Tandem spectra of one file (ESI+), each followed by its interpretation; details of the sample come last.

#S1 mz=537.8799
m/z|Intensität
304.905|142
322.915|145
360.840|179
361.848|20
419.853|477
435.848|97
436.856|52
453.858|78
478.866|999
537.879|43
Likely inorganic or metal-containing ion. (p = 0.80). Retention 1538 s.

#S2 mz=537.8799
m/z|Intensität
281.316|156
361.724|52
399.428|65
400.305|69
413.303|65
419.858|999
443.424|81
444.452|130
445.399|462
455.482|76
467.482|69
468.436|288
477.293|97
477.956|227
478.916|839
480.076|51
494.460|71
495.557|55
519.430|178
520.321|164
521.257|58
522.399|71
Likely inorganic or metal-containing ion. A better scan would help confirm this. (p = 0.78). Retention 1539 s.

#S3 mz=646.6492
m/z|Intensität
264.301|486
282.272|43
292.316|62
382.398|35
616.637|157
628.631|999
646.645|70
The ion is C43H84NO2+. A better scan would help confirm this. Retention 1544 s.

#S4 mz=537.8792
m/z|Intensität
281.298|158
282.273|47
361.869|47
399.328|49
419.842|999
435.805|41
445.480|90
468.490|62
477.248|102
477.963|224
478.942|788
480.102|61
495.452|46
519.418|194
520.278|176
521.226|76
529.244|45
Likely inorganic or metal-containing ion. A better scan would help confirm this. (p = 0.78). Retention 1548 s.

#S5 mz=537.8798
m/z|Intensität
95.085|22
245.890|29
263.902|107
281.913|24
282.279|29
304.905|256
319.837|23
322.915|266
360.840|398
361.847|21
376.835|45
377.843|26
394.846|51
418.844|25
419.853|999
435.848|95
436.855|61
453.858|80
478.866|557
Likely inorganic or metal-containing ion. (p = 0.80). Retention 1557 s.

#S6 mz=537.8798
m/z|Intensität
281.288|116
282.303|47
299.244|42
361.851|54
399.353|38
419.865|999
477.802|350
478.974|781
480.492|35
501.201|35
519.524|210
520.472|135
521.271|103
Likely inorganic or metal-containing ion. (p = 0.65). Retention 1557 s.

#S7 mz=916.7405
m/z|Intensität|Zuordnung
267.200|21|
285.201|31|
335.280|22|
337.257|103|C17H37O6+
571.447|158|
595.492|398|C36H67O6+
597.482|744|
599.492|63|
601.475|26|
603.542|66|
617.517|145|
619.508|196|C42H67O3+
621.500|359|C37H67NO6+•
623.512|149|C37H69NO6+•
645.498|22|
881.807|71|
899.710|999|C59H95O6+ (NH3 lost)
916.751|207|
Tentative composition C59H98NO6+. (p = 0.84). Retention 1559 s.

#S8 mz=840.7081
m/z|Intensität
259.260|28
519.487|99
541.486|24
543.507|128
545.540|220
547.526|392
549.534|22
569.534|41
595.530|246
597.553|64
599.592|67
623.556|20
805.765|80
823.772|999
Tentative composition C53H94NO6+. Some main peaks are unassigned, so the spectrum may be mixed. Retention 1561 s.

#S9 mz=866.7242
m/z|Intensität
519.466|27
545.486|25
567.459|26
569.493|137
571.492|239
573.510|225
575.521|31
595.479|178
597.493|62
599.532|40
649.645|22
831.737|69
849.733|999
Tentative composition C55H96NO6+. Some main peaks are unassigned, so the spectrum may be mixed. Retention 1563 s.

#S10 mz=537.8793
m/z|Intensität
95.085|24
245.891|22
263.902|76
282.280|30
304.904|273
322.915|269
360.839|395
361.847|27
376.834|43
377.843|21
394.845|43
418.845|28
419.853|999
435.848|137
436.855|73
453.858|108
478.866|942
Likely inorganic or metal-containing ion. (p = 0.80). Retention 1566 s.

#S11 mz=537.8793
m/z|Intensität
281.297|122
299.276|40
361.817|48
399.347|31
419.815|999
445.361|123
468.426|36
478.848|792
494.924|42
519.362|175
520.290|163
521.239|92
Likely inorganic or metal-containing ion. A better scan would help confirm this. (p = 0.78). Retention 1567 s.

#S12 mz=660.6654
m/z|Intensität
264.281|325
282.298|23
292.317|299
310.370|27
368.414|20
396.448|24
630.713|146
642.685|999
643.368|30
The ion is C44H86NO2+. A better scan would help confirm this. Some main peaks are unassigned, so the spectrum may be mixed. Retention 1568 s.

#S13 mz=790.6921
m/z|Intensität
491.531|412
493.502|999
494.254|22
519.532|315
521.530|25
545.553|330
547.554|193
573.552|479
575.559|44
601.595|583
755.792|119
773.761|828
The ion is C49H92NO6+. A better scan would help confirm this. Retention 1569 s.

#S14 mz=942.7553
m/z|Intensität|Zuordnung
267.211|25|
269.274|34|
285.255|31|
287.272|28|
311.284|28|
335.334|30|
337.317|195|
571.557|21|
595.605|38|
597.586|674|C41H75NO+•
599.595|52|C38H79O4+
619.610|34|
621.595|999|C44H77O+
622.381|25|
623.587|837|
625.606|49|
645.570|184|C41H75NO4+•
647.589|172|
907.828|77|
925.872|968|
Tentative composition C61H100NO6+. A better scan would help confirm this. (p = 0.84). Retention 1570 s.

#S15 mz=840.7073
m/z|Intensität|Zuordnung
267.182|33|
285.185|63|C19H25O2+
493.430|43|
519.461|218|C30H63O6+
521.439|852|
541.489|60|
543.441|66|C35H59O4+
545.476|80|C32H65O6+
547.516|71|
567.388|74|
569.455|89|C37H61O4+
571.467|31|
573.495|144|
575.594|60|
595.495|82|C36H67O6+
597.476|67|
599.601|80|
601.528|38|
623.535|73|
625.556|37|
805.681|84|
823.686|999|C53H91O6+ (NH3 lost)
Tentative composition C53H94NO6+. Retention 1571 s.

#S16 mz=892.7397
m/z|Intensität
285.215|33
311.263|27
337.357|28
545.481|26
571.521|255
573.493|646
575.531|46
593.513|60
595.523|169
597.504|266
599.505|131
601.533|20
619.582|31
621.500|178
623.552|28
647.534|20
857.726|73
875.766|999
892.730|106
Tentative composition C57H98NO6+. Retention 1577 s.

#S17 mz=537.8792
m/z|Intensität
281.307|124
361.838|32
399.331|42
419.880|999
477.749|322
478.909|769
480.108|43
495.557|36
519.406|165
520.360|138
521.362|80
Likely inorganic or metal-containing ion. A better scan would help confirm this. (p = 0.78). Retention 1578 s.

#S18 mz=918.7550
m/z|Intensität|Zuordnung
285.250|31|
337.286|49|
571.502|21|
595.538|26|
597.548|582|
599.511|770|
601.532|54|C43H69O+
619.508|40|C42H67O3+
621.512|326|
623.512|147|C37H69NO6+•
647.507|20|
883.779|72|
901.744|999|
Tentative composition C59H100NO6+. (p = 0.82). Retention 1580 s.

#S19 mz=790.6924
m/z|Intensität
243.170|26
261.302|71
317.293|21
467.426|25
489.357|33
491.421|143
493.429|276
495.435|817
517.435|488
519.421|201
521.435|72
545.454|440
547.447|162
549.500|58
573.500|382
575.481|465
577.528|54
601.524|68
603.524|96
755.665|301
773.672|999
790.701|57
The ion is C49H92NO6+. Retention 1580 s.

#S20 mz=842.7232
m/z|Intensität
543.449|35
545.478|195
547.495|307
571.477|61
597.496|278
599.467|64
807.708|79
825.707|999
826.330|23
The ion is C53H96NO6+. Retention 1586 s.

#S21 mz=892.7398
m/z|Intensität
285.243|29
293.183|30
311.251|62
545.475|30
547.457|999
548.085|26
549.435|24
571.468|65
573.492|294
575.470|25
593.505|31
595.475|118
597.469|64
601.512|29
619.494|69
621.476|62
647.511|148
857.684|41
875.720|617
Tentative composition C57H98NO6+. A better scan would help confirm this. Retention 1586 s.

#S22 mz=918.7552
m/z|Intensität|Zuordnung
285.196|25|
311.262|43|
337.280|53|
339.293|44|
571.496|45|C34H67O6+
573.513|646|C37H67NO3+•
595.496|29|
597.528|497|C43H67N+•
599.518|485|C43H67O+
601.556|35|
619.547|93|C43H71O2+
621.510|201|C38H69O6+
623.500|229|
625.572|102|C46H73+
645.513|22|
647.532|110|
883.770|77|
901.786|999|
The ion is C59H100NO6+. Class: Glycerolipids. (p = 0.92). Retention 1589 s.

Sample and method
Species: Homo sapiens
Acquired on: LTQ Velos ETD
Method: LC-MS/MS lipidomics positive mode
Clinical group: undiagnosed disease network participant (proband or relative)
Material: blood plasma
Study: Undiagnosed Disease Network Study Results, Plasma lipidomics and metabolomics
